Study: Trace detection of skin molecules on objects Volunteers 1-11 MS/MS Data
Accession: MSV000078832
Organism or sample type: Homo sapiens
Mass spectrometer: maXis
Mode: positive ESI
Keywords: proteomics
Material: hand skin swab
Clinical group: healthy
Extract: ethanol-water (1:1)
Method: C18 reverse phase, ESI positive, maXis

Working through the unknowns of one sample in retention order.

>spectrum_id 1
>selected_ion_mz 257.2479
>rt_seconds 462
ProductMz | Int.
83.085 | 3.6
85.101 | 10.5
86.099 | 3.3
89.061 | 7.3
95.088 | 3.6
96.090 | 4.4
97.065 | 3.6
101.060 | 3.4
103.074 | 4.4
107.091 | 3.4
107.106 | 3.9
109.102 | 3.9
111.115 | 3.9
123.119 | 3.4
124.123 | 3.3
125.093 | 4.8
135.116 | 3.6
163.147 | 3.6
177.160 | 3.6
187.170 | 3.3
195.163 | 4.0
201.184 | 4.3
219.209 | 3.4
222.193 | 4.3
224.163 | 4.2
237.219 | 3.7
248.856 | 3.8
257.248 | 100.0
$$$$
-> Composition C16H33O2+; not identified further. A better scan would help confirm this.

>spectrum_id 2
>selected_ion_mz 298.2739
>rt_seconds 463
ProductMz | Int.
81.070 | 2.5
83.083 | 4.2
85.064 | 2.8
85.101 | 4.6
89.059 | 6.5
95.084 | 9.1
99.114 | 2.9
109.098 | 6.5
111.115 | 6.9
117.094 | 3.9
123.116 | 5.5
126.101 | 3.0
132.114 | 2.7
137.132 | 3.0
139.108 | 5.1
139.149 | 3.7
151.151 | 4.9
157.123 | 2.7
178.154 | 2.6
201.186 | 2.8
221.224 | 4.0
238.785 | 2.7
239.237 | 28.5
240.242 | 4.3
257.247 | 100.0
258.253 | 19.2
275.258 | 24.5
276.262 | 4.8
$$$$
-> Low-mass fragments fit 123.116 C9H15+, 89.059 C4H9O2+.

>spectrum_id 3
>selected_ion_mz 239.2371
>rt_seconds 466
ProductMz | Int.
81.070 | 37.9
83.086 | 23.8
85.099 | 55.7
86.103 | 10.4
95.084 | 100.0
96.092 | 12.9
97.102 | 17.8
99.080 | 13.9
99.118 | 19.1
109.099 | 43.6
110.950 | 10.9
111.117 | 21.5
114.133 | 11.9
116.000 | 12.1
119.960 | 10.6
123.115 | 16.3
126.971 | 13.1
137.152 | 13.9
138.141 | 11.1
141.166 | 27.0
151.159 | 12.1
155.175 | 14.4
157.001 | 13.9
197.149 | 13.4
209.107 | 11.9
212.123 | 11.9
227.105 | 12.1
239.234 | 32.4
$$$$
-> Composition C16H31O+; not identified further. A better scan would help confirm this. Some main peaks are unassigned, so the spectrum may be mixed.

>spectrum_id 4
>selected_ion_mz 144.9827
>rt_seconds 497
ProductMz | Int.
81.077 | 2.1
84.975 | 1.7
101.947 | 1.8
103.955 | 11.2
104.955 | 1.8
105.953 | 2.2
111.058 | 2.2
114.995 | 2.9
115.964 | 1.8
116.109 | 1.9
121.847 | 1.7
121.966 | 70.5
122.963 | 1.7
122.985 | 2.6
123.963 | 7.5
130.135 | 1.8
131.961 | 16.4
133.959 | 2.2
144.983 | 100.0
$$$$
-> Likely inorganic or metal-containing ion. Confidence 0.80.

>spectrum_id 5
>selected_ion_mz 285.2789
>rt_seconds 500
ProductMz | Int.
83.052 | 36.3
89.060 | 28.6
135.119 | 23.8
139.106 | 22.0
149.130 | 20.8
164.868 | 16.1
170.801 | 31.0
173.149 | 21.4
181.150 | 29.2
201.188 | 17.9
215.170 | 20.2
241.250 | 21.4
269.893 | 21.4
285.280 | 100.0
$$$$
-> Ion formula probably C18H37O2+. A better scan would help confirm this. Some main peaks are unassigned, so the spectrum may be mixed.

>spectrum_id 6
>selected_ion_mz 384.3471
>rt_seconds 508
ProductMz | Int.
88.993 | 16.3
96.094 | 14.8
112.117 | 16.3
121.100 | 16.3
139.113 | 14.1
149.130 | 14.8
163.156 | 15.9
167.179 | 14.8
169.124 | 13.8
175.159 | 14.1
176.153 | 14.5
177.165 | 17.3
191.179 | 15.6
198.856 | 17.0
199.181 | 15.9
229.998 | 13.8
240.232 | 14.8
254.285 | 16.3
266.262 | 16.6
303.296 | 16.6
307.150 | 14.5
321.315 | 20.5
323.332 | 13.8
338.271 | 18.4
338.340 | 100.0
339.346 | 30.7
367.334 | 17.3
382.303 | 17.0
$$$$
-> Losses from the precursor: CH2O2 to 338.340. Low-mass fragments fit 167.179 C12H23+, 163.156 C6H19N4O+.

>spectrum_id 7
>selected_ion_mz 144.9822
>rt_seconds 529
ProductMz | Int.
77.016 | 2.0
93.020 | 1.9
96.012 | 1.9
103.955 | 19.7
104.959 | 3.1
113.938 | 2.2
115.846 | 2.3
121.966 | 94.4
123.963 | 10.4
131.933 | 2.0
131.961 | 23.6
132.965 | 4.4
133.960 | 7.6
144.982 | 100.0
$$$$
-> Likely inorganic or metal-containing ion. Confidence 0.80.

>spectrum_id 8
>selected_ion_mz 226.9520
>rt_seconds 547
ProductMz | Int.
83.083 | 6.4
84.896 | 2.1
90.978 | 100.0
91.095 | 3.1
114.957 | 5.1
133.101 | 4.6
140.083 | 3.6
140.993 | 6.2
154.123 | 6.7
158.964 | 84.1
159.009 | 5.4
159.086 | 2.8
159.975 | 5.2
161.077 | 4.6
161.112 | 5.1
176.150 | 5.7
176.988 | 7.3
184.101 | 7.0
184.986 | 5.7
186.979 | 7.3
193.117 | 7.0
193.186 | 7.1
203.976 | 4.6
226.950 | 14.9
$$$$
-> Likely inorganic or metal-containing ion. Confidence 0.80.

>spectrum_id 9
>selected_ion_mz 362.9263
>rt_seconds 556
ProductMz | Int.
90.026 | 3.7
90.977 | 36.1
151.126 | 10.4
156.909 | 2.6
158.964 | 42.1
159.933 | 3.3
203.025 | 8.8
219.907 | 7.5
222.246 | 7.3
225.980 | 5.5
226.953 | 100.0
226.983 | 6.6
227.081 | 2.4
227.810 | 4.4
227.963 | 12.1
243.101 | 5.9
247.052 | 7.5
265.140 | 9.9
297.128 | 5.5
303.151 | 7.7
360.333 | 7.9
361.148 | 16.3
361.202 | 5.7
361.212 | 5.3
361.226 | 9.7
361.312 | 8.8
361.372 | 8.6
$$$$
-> Likely inorganic or metal-containing ion. Confidence 0.80.

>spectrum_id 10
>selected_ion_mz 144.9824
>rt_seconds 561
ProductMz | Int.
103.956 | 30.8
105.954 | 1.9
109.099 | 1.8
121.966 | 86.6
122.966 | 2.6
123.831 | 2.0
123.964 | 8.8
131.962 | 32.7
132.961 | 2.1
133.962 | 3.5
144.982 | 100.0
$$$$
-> Likely inorganic or metal-containing ion. Confidence 0.80.

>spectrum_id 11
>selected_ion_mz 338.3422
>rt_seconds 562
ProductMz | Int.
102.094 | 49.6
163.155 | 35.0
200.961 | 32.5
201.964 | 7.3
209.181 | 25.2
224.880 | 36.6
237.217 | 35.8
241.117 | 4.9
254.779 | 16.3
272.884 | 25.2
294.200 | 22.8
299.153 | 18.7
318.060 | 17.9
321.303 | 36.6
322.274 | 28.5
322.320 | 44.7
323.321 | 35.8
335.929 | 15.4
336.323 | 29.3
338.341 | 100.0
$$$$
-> Ion formula probably C22H44NO+. A better scan would help confirm this.

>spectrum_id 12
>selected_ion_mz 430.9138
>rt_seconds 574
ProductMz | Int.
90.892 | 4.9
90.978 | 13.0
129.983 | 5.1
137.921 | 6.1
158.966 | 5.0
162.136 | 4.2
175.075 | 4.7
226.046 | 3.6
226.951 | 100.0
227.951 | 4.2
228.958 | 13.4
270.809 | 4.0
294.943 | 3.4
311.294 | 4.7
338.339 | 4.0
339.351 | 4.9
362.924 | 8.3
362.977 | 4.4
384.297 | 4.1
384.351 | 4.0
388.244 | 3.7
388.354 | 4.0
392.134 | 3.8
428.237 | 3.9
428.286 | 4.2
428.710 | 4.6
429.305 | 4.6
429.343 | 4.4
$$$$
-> Likely inorganic or metal-containing ion. A better scan would help confirm this. Confidence 0.72.

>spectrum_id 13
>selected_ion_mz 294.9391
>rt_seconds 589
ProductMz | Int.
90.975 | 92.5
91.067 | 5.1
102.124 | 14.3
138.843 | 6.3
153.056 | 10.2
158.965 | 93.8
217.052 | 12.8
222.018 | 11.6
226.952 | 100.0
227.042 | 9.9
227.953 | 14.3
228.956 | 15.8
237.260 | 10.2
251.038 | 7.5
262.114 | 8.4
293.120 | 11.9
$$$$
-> Likely salt cluster ion: C4H4O8Na5+. A better scan would help confirm this. Confidence 0.93.

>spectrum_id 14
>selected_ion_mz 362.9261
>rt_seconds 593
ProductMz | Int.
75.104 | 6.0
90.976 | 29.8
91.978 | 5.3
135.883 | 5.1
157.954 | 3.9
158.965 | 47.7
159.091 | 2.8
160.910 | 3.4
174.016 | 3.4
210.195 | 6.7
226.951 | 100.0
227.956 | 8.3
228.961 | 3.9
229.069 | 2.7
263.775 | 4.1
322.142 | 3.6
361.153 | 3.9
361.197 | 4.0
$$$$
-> Likely inorganic or metal-containing ion. Confidence 0.80.
